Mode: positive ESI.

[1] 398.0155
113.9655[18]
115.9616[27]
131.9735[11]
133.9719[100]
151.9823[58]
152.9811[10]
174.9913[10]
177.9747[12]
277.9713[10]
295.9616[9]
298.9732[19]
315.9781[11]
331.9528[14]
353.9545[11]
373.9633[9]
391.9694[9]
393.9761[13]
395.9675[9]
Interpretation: Likely inorganic or metal-containing ion. Eluted at 12.8 min.

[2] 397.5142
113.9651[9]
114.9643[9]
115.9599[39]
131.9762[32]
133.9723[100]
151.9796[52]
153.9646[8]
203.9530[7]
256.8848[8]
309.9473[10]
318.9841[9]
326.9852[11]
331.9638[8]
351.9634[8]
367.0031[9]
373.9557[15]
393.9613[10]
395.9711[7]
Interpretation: Likely inorganic or metal-containing ion. Eluted at 12.8 min.

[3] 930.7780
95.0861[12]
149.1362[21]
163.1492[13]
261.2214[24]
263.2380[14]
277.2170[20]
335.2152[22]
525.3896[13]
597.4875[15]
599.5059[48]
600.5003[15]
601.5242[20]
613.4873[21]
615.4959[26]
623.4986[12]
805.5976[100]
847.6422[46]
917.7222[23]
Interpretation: Small ions: 163.1492 C12H19+, 95.0861 C7H11+. Eluted at 11.7 min.

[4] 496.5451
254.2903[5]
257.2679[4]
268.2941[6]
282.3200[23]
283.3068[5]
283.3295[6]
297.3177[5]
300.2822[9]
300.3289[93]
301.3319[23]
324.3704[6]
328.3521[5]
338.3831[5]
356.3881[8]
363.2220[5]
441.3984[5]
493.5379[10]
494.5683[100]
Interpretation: Best ion formula, uncertain: C33H70NO+. This scan alone may not settle the call. Eluted at 11.1 min.

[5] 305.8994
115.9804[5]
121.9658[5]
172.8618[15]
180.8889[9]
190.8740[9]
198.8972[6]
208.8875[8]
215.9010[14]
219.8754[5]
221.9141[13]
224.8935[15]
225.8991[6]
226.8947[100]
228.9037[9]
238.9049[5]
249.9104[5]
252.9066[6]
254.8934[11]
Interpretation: Ranked ion formulas (unconfirmed): C7H5BrN3O2S2+ (49% of fragment height). Eluted at 12.5 min.

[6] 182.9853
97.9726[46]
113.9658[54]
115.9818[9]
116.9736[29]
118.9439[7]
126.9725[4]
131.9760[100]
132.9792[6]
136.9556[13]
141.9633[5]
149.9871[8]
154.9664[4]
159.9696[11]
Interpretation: Likely inorganic or metal-containing ion. Eluted at 12.5 min.

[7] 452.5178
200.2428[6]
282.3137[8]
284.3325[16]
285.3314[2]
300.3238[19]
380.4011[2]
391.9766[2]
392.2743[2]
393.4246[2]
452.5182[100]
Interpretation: Best ion formula, uncertain: C31H66N+. Eluted at 11.1 min.

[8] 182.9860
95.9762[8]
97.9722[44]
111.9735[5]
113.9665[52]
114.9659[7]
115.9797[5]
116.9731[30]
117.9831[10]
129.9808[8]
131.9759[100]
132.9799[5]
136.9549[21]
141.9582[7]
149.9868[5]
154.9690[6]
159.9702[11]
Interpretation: Likely inorganic or metal-containing ion. Eluted at 12.6 min.

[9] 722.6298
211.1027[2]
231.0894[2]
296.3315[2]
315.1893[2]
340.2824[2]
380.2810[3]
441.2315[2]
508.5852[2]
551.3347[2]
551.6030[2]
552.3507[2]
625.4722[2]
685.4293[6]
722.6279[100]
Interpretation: Best ion formula, uncertain: C42H85NNaO6+. This ion alone may not settle the call. Eluted at 11.5 min.

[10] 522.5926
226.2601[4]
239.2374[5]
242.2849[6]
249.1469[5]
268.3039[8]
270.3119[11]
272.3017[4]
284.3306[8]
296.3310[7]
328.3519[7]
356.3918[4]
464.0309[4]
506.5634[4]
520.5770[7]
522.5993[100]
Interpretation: Best ion formula, uncertain: C36H76N+. This scan alone may not settle the call. Eluted at 11.8 min.

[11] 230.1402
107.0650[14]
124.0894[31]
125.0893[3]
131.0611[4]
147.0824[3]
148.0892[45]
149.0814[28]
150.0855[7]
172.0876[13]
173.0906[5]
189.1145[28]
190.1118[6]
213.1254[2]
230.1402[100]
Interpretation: Best ion formula, uncertain: C12H16N5+. The call may need more than this one scan. Eluted at 12.3 min.

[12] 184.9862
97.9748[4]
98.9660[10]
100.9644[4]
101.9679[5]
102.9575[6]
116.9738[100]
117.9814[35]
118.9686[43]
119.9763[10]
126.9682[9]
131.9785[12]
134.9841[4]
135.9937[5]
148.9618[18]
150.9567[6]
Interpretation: Likely inorganic or metal-containing ion. Eluted at 12.4 min.

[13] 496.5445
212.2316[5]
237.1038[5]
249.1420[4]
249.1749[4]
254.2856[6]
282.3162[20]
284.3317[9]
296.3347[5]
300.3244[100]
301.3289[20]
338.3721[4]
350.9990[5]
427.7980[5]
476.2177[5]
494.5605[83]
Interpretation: Best ion formula, uncertain: C33H70NO+. This scan alone may not settle the call. Eluted at 11.0 min.

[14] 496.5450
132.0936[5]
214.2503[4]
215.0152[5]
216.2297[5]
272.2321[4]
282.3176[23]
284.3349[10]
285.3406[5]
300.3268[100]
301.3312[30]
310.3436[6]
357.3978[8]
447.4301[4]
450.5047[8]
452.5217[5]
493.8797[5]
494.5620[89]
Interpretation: Composition C33H70NO+; not identified further. Eluted at 11.1 min.

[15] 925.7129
335.2164[18]
461.3583[11]
613.4858[21]
629.4753[10] [C37H66NaO6+]
669.4689[16] [C39H66NaO7+]
672.4899[21]
685.4952[10]
686.5031[10]
755.5834[20]
756.5848[17]
785.5849[11]
837.6246[100] [C50H86NaO8+ loss of C5H12O]
838.6289[56] [C50H87NaO8+•]
839.6357[21] [C50H88NaO8+ loss of C5H10O]
907.7051[40] [C55H96NaO8+ loss of H2O]
908.7025[21]
909.7084[14]
925.7148[81]
Interpretation: Best ion formula, uncertain: C55H98NaO9+. Eluted at 11.1 min.

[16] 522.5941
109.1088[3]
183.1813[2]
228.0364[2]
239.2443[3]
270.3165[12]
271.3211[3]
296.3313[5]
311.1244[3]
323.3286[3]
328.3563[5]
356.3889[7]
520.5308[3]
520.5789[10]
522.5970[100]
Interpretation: Best ion formula, uncertain: C36H76N+. Eluted at 11.4 min.

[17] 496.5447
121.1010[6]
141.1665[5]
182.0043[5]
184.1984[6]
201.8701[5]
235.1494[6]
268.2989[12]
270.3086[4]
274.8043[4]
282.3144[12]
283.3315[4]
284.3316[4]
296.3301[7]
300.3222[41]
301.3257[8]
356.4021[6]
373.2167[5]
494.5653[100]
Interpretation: Best ion formula, uncertain: C33H70NO+. This scan alone may not settle the call. Some main peaks are unassigned, so the spectrum may be mixed. Eluted at 10.8 min.

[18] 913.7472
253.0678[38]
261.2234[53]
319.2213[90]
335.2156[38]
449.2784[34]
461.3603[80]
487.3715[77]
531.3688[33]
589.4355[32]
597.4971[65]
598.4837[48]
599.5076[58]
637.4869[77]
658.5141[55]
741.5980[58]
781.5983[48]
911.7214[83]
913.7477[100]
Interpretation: No annotation. Eluted at 10.9 min.

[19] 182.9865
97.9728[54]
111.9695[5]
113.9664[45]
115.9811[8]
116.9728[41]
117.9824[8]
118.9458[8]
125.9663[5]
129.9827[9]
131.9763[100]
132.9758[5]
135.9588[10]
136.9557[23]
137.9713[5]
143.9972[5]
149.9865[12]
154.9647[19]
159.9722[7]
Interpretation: Likely inorganic or metal-containing ion. Eluted at 12.8 min.

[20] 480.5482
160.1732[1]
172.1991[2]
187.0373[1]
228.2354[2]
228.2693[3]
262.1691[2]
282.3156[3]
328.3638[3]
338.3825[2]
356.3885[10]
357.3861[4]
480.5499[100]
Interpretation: Best ion formula, uncertain: C33H70N+. This scan alone may not settle the call. Eluted at 11.6 min.

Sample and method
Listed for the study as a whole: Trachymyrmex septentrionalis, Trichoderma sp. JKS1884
Instrument: maXis
Time: day 4
Treatment: PBS control
Material: fungus garden
Extract: dichloromethane:methanol 2:1
Dataset: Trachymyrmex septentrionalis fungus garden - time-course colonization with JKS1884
